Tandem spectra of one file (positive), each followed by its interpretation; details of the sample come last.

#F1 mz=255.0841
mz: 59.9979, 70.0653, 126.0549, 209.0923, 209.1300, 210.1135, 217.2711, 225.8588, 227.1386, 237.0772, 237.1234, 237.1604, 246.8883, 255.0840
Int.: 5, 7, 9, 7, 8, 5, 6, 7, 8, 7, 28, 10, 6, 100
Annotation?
By mass alone: 126.0549 C6H8NO2+, 70.0653 C4H8N+. Often a marker: 70.0653 (proline immonium); isomers are possible. No formula scored well. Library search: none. Retention time: 41 s.

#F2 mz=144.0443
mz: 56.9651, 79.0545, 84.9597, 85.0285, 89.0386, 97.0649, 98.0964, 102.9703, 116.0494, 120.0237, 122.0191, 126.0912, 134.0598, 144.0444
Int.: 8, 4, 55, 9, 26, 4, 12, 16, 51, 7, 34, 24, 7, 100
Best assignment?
Ion formula probably C9H6NO+. Retention time: 41 s.

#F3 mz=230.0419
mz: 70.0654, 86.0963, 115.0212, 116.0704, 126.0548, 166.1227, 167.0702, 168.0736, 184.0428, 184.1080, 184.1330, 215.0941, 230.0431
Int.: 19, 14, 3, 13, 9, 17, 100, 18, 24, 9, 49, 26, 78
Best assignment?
Composition C10H9NNaO4+; not identified further. This ion alone may not settle the call. Retention time: 41 s.

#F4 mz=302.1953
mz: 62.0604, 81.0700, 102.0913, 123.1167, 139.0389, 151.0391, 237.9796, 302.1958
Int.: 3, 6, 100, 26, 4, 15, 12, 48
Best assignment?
[M+H]+ of C15H27NO5; best candidate, uncertain: CC1(C)CC(OC(=O)CCC(=O)O)CC(C)(C)N1CCO. Confidence 0.69. Retention time: 42 s.
Structure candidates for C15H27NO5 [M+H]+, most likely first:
- CC1(C)CC(OC(=O)CCC(=O)O)CC(C)(C)N1CCO (69%)
- none of these (31%)
Peak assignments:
- m/z 302.1958 precursor
- m/z 151.0391 C8H7O3+
- m/z 123.1167 C9H15+
- m/z 102.0913 C5H12NO+
- m/z 81.0700 C6H9+

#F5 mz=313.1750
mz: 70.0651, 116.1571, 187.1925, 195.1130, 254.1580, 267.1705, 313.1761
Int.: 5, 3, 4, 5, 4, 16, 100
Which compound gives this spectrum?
Ion formula probably C15H25N2O5+. Confidence 0.68. Retention time: 42 s.
Peak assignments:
- m/z 313.1761 precursor
- m/z 267.1705 C14H23N2O3+
- m/z 195.1130 C10H15N2O2+
- m/z 70.0651 C4H8N+

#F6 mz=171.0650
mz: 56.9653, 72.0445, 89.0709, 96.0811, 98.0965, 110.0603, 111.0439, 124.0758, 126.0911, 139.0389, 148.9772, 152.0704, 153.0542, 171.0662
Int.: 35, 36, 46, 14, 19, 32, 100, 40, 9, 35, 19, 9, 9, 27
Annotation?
Likely formula C8H10O4 ([M+H]+, ion C8H11O4+). Retention time: 45 s.

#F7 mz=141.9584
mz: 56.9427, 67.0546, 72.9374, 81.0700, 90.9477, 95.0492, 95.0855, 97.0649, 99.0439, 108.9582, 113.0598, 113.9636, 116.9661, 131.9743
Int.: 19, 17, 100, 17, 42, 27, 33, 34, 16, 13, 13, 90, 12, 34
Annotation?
Likely iron adduct ion: FeC3H4NO2+. Confidence 0.97. Retention time: 49 s.

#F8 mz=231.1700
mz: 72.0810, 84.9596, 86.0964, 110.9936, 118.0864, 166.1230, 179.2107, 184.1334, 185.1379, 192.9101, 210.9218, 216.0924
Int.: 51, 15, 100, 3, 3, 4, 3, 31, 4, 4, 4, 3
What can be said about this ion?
Likely formula C11H22N2O3 ([M+H]+, ion C11H23N2O3+). Confidence 0.95. Retention time: 49 s.
Structure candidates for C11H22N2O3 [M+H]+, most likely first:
- Valylleucine, CC(C)CC(NC(=O)C(N)C(C)C)C(=O)O (18%)
- ValylIsoleucine, CCC(C)C(NC(=O)C(N)C(C)C)C(=O)O (8%)
- none of these (74%)
Peak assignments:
- m/z 184.1334 C10H18NO2+
- m/z 86.0964 C5H12N+
- m/z 72.0810 C4H10N+

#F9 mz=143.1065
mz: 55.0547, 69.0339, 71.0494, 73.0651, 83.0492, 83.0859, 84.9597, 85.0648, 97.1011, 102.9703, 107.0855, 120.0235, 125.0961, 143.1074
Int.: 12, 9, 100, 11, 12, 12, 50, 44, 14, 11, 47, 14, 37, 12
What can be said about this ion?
Likely formula C8H14O2 ([M+H]+, ion C8H15O2+). Confidence 0.87. Retention time: 51 s.
Peak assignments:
- m/z 143.1074 precursor
- m/z 125.0961 C8H13O+
- m/z 107.0855 C8H11+
- m/z 97.1011 C7H13+
- m/z 85.0648 C5H9O+
- m/z 83.0859 C6H11+
- m/z 83.0492 C5H7O+
- m/z 73.0651 C4H9O+
- m/z 71.0494 C4H7O+
- m/z 69.0339 C4H5O+
- m/z 55.0547 C4H7+

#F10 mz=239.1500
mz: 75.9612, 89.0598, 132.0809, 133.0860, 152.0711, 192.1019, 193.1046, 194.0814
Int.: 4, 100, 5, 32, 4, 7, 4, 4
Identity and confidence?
By mass alone: 133.0860 C6H13O3+, 89.0598 C4H9O2+. Often a marker: 133.0860 (polyethylene glycol unit), 89.0598 (polyethylene glycol unit); isomers are possible. No formula scored well. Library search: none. Retention time: 51 s.

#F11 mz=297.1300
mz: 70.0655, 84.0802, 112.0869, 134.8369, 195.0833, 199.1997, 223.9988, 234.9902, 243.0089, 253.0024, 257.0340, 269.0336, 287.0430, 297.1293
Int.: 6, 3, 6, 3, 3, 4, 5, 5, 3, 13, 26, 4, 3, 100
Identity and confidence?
By mass alone: 112.0869 C5H10N3+, 84.0802 C5H10N+, 70.0655 C4H8N+. Often a marker: 70.0655 (proline immonium); isomers are possible. No formula scored well. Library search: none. Retention time: 52 s.

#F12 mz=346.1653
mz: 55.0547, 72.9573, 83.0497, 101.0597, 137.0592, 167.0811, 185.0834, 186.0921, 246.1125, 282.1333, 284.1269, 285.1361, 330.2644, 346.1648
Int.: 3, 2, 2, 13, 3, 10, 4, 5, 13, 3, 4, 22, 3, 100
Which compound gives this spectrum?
By mass alone: 167.0811 C8H11N2O2+, 101.0597 C5H9O2+, 83.0497 C5H7O+, 55.0547 C4H7+. Candidate ion formulas, none certain: C19H24NO5+ (64% of fragment height). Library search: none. Retention time: 54 s.

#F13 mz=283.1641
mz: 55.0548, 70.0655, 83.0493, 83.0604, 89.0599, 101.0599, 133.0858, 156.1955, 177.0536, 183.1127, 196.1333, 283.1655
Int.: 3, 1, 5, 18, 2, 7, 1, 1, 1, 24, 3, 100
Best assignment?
Ion formula probably C14H23N2O4+. Confidence 0.62. Retention time: 54 s.
Structure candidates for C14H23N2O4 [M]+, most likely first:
- Cc1n(CCCCC(=O)O)cc[n+]1CCCCC(=O)O (in silico) (16%)
- none of these (84%)
Peak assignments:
- m/z 283.1655 precursor
- m/z 196.1333 C11H18NO2+
- m/z 183.1127 C9H15N2O2+
- m/z 101.0599 C5H9O2+
- m/z 83.0604 C4H7N2+
- m/z 83.0493 C5H7O+
- m/z 55.0548 C4H7+

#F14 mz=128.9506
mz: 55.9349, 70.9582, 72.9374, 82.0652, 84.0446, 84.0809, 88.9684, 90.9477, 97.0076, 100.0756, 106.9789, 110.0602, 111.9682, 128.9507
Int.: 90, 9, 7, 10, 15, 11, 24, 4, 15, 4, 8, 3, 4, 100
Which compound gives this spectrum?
Likely inorganic or metal-containing ion. Confidence 0.80. Retention time: 54 s.

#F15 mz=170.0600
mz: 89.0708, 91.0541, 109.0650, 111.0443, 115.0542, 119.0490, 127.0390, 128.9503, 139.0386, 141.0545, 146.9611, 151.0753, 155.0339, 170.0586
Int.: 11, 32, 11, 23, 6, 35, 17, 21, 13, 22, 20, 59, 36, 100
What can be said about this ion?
Ion formula probably C11H8NO+. This scan alone may not settle the call. Much of the strong signal is not assigned to this ion. Retention time: 55 s.

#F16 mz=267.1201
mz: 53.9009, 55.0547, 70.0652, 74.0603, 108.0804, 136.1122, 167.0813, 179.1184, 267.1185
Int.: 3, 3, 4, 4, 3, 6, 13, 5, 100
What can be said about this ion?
By mass alone: 136.1122 C9H14N+, 108.0804 C7H10N+, 74.0603 C3H8NO+, 70.0652 C4H8N+, 55.0547 C4H7+. Often a marker: 70.0652 (proline immonium); isomers are possible. No formula scored well. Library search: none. Retention time: 55 s.

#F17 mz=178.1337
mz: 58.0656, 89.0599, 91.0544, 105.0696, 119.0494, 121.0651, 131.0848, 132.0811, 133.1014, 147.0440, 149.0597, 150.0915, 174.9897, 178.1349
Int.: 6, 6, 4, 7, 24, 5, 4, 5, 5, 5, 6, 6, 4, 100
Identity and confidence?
By mass alone: 133.1014 C10H13+, 132.0811 C9H10N+, 121.0651 C8H9O+, 105.0696 C8H9+, 91.0544 C7H7+, 58.0656 C3H8N+. Often a marker: 91.0544 (benzyl or tropylium); isomers are possible. No formula scored well. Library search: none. Retention time: 56 s.

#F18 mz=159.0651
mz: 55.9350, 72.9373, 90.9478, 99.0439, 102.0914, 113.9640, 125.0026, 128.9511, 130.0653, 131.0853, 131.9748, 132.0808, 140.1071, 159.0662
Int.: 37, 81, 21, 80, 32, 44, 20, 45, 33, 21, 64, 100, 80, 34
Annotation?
Ion formula probably C7H11O4+. Much of the strong signal is not assigned to this ion. Retention time: 56 s.

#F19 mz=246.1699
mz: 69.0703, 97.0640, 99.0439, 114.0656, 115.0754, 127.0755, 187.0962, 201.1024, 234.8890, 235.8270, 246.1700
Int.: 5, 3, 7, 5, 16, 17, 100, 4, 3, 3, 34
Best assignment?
Likely formula C12H24NO4 ([M]+, ion C12H24NO4+). Confidence 0.88. Retention time: 56 s.
Peak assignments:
- m/z 246.1700 precursor
- m/z 187.0962 C9H15O4+
- m/z 127.0755 C7H11O2+
- m/z 115.0754 C6H11O2+
- m/z 99.0439 C5H7O2+
- m/z 69.0703 C5H9+

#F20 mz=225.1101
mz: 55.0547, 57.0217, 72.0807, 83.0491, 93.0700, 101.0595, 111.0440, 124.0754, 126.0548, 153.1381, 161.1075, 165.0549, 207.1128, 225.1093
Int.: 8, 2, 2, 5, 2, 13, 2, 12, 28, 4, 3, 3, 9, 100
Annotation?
By mass alone: 161.1075 C10H13N2+, 111.0440 C6H7O2+, 101.0595 C5H9O2+, 83.0491 C5H7O+, 72.0807 C4H10N+, 55.0547 C4H7+. No formula scored well. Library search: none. Retention time: 59 s.

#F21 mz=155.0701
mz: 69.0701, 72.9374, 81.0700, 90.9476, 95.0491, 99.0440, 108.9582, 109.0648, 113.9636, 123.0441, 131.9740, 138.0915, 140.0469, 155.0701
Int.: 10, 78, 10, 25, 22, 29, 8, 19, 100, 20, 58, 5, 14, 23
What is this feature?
Likely formula C8H10O3 ([M+H]+, ion C8H11O3+). Much of the strong signal is not assigned to this ion. Retention time: 64 s.

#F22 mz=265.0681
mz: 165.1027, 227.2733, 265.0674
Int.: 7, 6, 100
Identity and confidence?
Composition C11H14NaO6+; not identified further. This ion alone may not settle the call. Retention time: 66 s.

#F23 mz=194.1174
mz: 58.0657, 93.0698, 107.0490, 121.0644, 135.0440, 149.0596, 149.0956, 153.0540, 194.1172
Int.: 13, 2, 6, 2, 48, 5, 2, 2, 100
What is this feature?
Likely formula C11H16NO2 ([M]+, ion C11H16NO2+). Confidence 0.85. Retention time: 67 s.
Structure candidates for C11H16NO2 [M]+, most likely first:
- (4-carboxyphenyl)methyl-trimethylazanium, C[N+](C)(C)Cc1ccc(C(=O)O)cc1 (52%)
- (3-carboxyphenyl)methyl-trimethylazanium, C[N+](C)(C)Cc1cccc(C(=O)O)c1 (6%)
- none of these (42%)
Peak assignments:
- m/z 194.1172 precursor
- m/z 149.0956 C10H13O+
- m/z 149.0596 C9H9O2+
- m/z 135.0440 C8H7O2+
- m/z 121.0644 C8H9O+
- m/z 107.0490 C7H7O+
- m/z 58.0657 C3H8N+

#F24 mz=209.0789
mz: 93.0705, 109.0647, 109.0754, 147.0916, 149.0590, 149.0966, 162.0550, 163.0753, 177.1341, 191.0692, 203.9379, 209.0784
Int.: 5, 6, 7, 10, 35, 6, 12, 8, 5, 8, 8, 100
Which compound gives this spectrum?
Neutral losses: H2O to 191.0692, C2H4O2 to 149.0590. By mass alone: 109.0647 C7H9O+, 93.0705 C7H9+. No formula scored well. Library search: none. Retention time: 67 s.

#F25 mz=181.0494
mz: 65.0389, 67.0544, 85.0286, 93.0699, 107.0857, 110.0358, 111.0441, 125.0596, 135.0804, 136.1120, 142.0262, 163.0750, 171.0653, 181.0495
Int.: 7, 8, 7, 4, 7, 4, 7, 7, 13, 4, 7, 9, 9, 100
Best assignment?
Composition C9H9O4+; not identified further. Confidence 1.00. Retention time: 68 s.
Peak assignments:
- m/z 181.0495 precursor
- m/z 142.0262 C6H6O4+•
- m/z 125.0596 C7H9O2+
- m/z 111.0441 C6H7O2+
- m/z 110.0358 C6H6O2+•
- m/z 93.0699 C7H9+
- m/z 85.0286 C4H5O2+
- m/z 67.0544 C5H7+
- m/z 65.0389 C5H5+

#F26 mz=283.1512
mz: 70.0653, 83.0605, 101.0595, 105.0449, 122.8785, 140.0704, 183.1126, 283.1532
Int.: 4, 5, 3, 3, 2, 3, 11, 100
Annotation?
By mass alone: 105.0449 C6H5N2+, 101.0595 C5H9O2+, 83.0605 C4H7N2+, 70.0653 C4H8N+. Often a marker: 70.0653 (proline immonium); isomers are possible. Candidate ion formulas, none certain: C11H19N6O3+ (89% of fragment height). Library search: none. Retention time: 69 s.

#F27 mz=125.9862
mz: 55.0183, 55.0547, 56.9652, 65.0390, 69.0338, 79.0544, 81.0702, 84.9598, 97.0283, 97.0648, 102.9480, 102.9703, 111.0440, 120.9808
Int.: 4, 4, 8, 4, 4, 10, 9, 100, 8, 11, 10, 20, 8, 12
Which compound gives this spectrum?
Likely calcium adduct ion: CaC3H4NO2+. Confidence 0.89. Retention time: 69 s.

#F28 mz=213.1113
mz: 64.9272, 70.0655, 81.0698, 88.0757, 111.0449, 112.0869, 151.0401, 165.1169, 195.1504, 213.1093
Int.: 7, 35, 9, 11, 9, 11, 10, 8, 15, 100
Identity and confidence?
Neutral losses: C5H8O4 to 81.0698. By mass alone: 112.0869 C5H10N3+, 88.0757 C4H10NO+, 81.0698 C6H9+, 70.0655 C4H8N+. Often a marker: 70.0655 (proline immonium); isomers are possible. No formula scored well. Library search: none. Retention time: 72 s.

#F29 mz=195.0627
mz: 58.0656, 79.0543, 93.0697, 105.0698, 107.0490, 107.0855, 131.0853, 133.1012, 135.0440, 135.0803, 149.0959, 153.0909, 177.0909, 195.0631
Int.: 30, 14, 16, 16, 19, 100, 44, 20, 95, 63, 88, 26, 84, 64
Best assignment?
Ion formula probably C8H12NaO4+. Retention time: 72 s.

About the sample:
Organism or sample type: Homo sapiens
Instrument: Q Exactive
Study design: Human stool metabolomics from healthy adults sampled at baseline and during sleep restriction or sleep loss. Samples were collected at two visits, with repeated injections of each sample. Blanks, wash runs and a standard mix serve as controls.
Material: stool
Treatment: sleep restriction/sleep loss
Extract: ethanol-water (9:1)
Method: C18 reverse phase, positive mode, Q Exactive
Time: visit 2
Project: ONR Primary - Stool
MassIVE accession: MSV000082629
